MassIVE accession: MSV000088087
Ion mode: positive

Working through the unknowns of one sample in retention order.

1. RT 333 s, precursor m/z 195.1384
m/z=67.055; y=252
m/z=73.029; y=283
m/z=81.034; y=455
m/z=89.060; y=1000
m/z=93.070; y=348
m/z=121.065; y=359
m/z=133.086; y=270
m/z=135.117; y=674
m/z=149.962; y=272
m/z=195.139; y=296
Likely formula C12H18O2 ([M+H]+, ion C12H19O2+).
Fragment ions: 195.139: precursor; 135.117: C10H15+ (loss of C2H4O2); 121.065: C8H9O+ (loss of C4H10O); 93.070: C7H9+; 81.034: C5H5O+; 73.029: C3H5O2+; 67.055: C5H7+

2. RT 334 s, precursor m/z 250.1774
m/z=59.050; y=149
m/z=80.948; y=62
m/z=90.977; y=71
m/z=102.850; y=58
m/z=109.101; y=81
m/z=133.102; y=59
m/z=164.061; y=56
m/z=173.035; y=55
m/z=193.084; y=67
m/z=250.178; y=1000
The ion is C13H25NNaO2+. Another ion of the same compound would help confirm this.

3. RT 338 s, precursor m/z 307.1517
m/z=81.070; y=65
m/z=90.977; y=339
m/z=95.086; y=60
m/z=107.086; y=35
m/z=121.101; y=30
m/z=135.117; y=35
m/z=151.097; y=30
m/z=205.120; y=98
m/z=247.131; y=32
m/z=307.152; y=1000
Tentative composition C15H24NaO5+.

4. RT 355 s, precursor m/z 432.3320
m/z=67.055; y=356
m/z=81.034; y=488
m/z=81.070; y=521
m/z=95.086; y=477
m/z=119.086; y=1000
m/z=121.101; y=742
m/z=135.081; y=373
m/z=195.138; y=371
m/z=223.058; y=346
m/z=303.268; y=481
Tentative composition C23H46NO6+. Another ion of the same compound would help confirm this.
Fragment ions: 303.268: C21H35O+; 195.138: C12H19O2+; 135.081: C9H11O+; 121.101: C9H13+; 119.086: C9H11+; 95.086: C7H11+; 81.070: C6H9+; 81.034: C5H5O+; 67.055: C5H7+

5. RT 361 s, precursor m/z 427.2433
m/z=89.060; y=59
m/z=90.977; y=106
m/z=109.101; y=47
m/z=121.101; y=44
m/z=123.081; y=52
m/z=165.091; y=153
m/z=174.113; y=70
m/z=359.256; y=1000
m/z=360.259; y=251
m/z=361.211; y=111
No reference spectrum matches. No confident formula. Small ions: 174.113 C8H16NO3+, 123.081 C8H11O+, 89.060 C4H9O2+.

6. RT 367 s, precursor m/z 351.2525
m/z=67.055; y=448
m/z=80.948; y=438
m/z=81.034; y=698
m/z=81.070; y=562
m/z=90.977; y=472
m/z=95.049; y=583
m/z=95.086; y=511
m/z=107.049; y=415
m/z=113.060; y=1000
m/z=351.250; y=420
Likely formula C21H34O4 ([M+H]+, ion C21H35O4+). Another ion of the same compound would help confirm this.
Fragment ions: 351.250: precursor; 113.060: C6H9O2+; 107.049: C7H7O+; 95.086: C7H11+; 95.049: C6H7O+; 81.070: C6H9+; 81.034: C5H5O+; 67.055: C5H7+

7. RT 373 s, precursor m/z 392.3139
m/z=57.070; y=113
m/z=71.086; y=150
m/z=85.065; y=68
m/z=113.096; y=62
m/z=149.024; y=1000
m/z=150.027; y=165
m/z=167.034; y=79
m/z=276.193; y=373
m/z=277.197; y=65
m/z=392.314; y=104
Tentative composition C24H42NO3+.
Fragment ions: 392.314: precursor; 149.024: C8H5O3+; 113.096: C7H13O+; 85.065: C5H9O+; 71.086: C5H11+; 57.070: C4H9+

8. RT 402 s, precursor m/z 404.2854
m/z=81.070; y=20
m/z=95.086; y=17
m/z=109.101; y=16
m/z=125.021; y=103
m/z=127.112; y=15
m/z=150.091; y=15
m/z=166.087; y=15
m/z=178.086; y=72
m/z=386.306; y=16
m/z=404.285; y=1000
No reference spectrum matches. No confident formula. Small ions: 166.087 C9H12NO2+, 150.091 C9H12NO+, 127.112 C8H15O+, 109.101 C8H13+, 95.086 C7H11+, 81.070 C6H9+.

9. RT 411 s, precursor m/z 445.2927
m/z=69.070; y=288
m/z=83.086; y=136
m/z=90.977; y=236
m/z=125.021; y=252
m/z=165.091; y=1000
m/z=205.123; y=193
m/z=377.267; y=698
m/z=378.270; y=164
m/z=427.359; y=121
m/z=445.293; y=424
Tentative composition C25H42NaO5+. The call may need more than this one scan.
Fragment ions: 445.293: precursor; 377.267: C21H38NaO4+ (loss of C4H4O); 205.123: C13H17O2+; 165.091: C10H13O2+; 125.021: C4H6NaO3+; 83.086: C6H11+; 69.070: C5H9+

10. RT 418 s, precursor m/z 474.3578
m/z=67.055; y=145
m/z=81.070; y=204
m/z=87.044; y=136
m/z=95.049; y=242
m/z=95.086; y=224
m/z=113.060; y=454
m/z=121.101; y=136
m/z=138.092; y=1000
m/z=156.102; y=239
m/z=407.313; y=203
Tentative composition C29H48NO4+.
Fragment ions: 156.102: C8H14NO2+; 138.092: C8H12NO+; 121.101: C9H13+; 113.060: C6H9O2+; 95.086: C7H11+; 95.049: C6H7O+; 87.044: C4H7O2+; 81.070: C6H9+; 67.055: C5H7+

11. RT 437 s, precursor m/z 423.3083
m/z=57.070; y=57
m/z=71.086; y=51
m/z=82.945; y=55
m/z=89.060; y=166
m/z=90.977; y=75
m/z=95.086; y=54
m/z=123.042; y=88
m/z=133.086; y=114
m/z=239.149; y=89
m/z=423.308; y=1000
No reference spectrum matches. No confident formula. Small ions: 133.086 C6H13O3+, 95.086 C7H11+, 89.060 C4H9O2+, 71.086 C5H11+, 57.070 C4H9+. Commonly read as 133.086 (polyethylene glycol unit), 89.060 (polyethylene glycol unit), though other structures fit.

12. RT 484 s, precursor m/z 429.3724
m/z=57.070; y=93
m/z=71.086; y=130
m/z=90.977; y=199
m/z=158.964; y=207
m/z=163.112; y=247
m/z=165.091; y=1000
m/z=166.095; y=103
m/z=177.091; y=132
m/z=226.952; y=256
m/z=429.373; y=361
Likely formula C29H48O2 ([M+H]+, ion C29H49O2+).
Fragment ions: 429.373: precursor; 177.091: C11H13O2+; 165.091: C10H13O2+; 163.112: C11H15O+; 71.086: C5H11+; 57.070: C4H9+
Possible structures (probability): Cc1c(C)c2c(c(C)c1O)CCC(C)(C=CCC(C)CCCC(C)CCCC(C)C)O2 as [M+H]+ (0.13); Cc1c(C)c2c(c(C)c1O)CCC(C)(CCCC(C)CCCC(C)CCCC(C)(C)O)O2 as [M+H-H2O]+ (0.07); 13-hydroxy-alpha-tocopherol, Cc1c(C)c2c(c(C)c1O)CCC(C)(CCCC(C)CCCC(C)CCCC(C)CO)O2 as [M+H-H2O]+ (0.04); not listed (0.76)

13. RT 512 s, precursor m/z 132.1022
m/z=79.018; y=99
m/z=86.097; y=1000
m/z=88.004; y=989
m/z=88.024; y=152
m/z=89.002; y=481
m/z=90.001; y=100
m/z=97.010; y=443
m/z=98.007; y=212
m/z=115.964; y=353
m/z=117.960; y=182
The ion is C6H14NO2+. This scan alone may not settle the call. Much of the strong signal is not assigned to this ion.
